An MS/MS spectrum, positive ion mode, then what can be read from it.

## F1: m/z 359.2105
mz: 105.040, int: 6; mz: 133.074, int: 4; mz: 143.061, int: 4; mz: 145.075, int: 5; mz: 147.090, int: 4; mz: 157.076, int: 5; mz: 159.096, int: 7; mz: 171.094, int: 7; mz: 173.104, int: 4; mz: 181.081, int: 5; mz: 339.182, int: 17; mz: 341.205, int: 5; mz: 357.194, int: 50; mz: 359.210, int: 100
Fragments with one fitting formula: 173.104 C6H13N4O2+, 157.076 C10H9N2+, 143.061 C9H7N2+. Retention time: 2.9 min.

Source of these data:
Source: Lobophytum sp.
Mass spectrometer: maXis
Material: soft coral extract
Project: Soft Coral Lobophytum in Sabang Island 2020
Keywords: Soft Coral, Diterpene, Cembranoids
MassIVE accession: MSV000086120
